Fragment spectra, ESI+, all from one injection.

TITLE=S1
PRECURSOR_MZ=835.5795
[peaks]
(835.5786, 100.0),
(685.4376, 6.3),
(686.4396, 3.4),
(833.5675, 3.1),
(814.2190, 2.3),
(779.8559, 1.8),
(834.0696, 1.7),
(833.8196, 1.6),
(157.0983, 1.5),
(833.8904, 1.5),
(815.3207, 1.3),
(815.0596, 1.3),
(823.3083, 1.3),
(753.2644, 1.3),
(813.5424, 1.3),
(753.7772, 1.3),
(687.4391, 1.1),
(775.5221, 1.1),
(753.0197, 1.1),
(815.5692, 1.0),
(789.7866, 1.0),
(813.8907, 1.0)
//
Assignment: Precursor loses HF to 815.5692. RT 470 s.

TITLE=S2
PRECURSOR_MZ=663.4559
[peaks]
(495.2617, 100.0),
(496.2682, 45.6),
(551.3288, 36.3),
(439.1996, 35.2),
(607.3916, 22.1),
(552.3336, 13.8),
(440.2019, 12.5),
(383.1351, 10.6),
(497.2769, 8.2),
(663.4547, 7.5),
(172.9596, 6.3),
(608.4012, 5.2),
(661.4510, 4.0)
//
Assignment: Best ion formula, uncertain: C42H64O4P+. This spectrum alone may not be enough to confirm it. RT 506 s.

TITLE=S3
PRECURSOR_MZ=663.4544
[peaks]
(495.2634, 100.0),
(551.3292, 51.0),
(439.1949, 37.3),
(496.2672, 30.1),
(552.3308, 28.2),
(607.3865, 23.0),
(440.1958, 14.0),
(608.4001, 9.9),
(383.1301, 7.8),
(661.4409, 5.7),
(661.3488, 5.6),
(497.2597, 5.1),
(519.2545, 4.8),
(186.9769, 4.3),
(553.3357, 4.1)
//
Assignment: Likely Tris(2,4-di-tert-butylphenyl)phosphate, CC(C)(C)c1ccc(OP(=O)(Oc2ccc(C(C)(C)C)cc2C(C)(C)C)Oc2ccc(C(C)(C)C)cc2C(C)(C)C)c(C(C)(C)C)c1 (C42H63O4P, [M+H]+). Likely class: Organic phosphoric acids and derivatives. Confidence 0.82. RT 508 s.
Candidates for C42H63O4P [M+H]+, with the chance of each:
  82% Tris(2,4-di-tert-butylphenyl)phosphate, CC(C)(C)c1ccc(OP(=O)(Oc2ccc(C(C)(C)C)cc2C(C)(C)C)Oc2ccc(C(C)(C)C)cc2C(C)(C)C)c(C(C)(C)C)c1
  18% other
Peak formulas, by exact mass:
  495.2634 = C30H40O4P+
  551.3292 = C34H48O4P+

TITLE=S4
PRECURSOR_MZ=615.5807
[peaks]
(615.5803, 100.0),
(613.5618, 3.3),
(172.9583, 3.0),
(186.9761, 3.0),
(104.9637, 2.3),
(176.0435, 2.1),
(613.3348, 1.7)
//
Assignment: Likely inorganic or metal-containing ion. Confidence 0.80. RT 534 s.

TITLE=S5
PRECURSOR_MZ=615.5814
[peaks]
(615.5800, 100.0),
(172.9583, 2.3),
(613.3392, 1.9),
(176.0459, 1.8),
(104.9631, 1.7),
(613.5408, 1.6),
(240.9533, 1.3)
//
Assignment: Likely inorganic or metal-containing ion. This scan alone may not settle the call. Confidence 0.78. RT 536 s.

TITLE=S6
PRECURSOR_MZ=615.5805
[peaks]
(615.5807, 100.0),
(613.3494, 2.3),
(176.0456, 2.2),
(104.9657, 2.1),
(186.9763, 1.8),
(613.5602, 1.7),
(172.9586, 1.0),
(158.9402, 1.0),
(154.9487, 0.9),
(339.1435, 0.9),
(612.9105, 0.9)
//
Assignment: Likely inorganic or metal-containing ion. This scan alone may not settle the call. Confidence 0.78. RT 538 s.

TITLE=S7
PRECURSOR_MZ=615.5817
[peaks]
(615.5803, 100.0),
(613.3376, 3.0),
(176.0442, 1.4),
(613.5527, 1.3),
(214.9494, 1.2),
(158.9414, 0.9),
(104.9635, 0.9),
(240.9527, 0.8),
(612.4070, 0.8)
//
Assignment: Likely inorganic or metal-containing ion. This scan alone may not settle the call. Confidence 0.78. RT 541 s.

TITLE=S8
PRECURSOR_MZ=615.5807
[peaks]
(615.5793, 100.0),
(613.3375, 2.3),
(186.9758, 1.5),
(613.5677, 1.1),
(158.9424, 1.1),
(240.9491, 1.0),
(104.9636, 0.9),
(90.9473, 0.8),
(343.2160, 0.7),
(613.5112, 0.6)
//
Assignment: Likely inorganic or metal-containing ion. Confidence 0.65. RT 542 s.

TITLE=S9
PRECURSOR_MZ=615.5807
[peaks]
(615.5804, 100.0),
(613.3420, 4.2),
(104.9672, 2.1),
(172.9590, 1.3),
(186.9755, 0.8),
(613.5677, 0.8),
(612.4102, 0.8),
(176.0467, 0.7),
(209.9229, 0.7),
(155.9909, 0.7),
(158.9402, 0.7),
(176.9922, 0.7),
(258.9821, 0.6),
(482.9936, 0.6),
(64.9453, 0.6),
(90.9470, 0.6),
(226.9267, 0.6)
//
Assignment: Likely inorganic or metal-containing ion. This scan alone may not settle the call. Confidence 0.78. RT 544 s.

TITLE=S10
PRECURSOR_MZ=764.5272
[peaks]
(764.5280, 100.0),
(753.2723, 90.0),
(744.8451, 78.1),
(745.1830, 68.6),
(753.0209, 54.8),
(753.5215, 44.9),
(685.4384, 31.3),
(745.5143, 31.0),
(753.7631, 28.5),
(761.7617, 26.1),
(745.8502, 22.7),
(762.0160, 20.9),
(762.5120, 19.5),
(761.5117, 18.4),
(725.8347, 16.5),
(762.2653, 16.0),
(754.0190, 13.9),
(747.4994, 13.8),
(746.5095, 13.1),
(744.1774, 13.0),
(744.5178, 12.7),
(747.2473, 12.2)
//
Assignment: Precursor loses NH3 to 747.4994, HF to 744.5178. RT 546 s.

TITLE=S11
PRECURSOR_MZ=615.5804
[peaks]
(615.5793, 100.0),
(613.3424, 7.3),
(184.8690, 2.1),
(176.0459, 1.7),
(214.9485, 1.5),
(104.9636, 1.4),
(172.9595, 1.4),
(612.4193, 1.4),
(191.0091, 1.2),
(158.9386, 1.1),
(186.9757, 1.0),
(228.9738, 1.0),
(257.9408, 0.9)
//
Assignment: Likely inorganic or metal-containing ion. This scan alone may not settle the call. Confidence 0.78. RT 547 s.

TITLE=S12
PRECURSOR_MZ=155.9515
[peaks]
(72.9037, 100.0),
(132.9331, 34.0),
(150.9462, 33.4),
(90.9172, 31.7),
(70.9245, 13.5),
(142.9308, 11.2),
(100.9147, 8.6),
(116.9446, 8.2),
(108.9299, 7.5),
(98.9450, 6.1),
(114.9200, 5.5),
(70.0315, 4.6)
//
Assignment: Likely inorganic or metal-containing ion. Confidence 0.80. RT 567 s.

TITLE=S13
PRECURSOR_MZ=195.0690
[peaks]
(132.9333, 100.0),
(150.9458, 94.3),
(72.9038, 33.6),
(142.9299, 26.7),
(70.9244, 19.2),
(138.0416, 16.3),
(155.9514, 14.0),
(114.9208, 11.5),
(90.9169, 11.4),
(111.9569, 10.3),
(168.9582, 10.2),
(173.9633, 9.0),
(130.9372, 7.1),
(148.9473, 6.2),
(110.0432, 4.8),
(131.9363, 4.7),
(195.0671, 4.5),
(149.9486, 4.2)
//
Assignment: Likely inorganic or metal-containing ion. Confidence 0.80. RT 568 s.

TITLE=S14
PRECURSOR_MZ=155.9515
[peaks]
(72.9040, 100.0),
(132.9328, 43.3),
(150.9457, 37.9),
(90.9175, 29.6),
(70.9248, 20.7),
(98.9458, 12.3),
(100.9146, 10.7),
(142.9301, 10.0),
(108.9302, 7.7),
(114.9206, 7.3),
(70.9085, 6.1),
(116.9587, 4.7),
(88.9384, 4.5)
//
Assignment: Likely inorganic or metal-containing ion. Confidence 0.80. RT 569 s.

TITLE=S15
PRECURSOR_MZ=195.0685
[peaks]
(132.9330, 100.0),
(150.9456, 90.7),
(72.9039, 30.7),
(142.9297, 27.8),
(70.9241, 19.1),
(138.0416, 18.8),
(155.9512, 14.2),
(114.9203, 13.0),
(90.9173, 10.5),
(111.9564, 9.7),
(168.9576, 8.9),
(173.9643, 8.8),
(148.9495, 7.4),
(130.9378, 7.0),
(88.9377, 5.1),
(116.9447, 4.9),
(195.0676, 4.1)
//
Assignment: Likely inorganic or metal-containing ion. Confidence 0.80. RT 570 s.

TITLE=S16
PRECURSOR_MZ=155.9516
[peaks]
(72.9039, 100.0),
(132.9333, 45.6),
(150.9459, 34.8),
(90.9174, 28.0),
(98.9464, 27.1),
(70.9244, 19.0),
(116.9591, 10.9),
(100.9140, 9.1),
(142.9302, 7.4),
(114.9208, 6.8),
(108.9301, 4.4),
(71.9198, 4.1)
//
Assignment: Likely inorganic or metal-containing ion. Confidence 0.80. RT 572 s.

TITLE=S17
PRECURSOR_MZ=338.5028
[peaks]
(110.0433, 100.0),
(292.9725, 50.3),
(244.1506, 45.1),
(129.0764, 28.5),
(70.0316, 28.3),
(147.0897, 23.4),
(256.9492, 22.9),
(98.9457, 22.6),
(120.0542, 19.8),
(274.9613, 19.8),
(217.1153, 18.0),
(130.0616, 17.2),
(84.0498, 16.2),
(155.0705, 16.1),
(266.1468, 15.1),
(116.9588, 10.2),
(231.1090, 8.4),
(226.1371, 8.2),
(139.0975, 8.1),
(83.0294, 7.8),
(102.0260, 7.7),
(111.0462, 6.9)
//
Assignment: Not annotated. RT 573 s.

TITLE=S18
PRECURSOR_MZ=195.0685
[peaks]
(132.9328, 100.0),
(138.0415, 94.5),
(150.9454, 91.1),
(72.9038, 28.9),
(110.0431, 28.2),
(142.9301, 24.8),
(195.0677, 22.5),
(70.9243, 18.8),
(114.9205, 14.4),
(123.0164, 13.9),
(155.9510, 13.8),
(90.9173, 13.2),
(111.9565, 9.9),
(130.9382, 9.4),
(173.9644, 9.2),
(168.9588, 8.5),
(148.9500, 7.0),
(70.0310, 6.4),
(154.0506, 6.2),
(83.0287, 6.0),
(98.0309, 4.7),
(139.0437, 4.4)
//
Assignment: Likely inorganic or metal-containing ion. Confidence 0.80. RT 579 s.

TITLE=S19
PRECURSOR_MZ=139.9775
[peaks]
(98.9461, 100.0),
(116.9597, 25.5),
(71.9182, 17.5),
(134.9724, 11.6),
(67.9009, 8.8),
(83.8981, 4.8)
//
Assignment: Likely inorganic or metal-containing ion. Confidence 0.80. RT 580 s.

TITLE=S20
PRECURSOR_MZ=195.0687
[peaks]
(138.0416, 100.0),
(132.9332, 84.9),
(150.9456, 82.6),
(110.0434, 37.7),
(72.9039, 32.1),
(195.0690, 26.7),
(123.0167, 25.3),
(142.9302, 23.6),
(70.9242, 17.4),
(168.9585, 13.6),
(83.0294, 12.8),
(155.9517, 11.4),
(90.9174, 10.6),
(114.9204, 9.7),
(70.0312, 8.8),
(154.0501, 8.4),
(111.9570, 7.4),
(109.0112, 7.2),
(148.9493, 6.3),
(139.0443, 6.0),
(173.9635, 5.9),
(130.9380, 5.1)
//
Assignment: Likely inorganic or metal-containing ion. Confidence 0.80. RT 580 s.

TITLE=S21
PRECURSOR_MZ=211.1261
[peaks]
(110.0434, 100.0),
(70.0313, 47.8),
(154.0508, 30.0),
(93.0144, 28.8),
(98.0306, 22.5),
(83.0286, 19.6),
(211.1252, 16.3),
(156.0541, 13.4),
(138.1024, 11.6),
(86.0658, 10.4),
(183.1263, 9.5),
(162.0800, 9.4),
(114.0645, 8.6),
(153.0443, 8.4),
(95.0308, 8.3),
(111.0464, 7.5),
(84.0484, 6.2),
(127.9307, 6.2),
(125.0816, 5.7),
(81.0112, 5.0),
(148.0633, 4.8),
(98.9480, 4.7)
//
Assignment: Unassigned. RT 581 s.

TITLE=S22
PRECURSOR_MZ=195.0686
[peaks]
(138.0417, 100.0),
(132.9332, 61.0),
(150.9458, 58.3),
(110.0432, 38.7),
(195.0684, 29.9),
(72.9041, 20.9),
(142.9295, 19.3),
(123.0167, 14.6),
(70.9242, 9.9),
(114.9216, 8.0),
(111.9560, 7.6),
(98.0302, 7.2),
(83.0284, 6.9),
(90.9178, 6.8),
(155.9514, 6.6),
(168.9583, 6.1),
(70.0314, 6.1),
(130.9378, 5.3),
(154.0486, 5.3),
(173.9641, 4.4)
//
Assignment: Likely inorganic or metal-containing ion. Confidence 0.80. RT 582 s.

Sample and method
Sample origin: Paenibacillus
MS platform: impact HD
Medium: Nutrient Broth
Time: 48 h
Treatment: no additive
Material: bacterial culture extract
Project: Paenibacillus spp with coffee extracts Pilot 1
Tags: Paenibacillus, Coffee
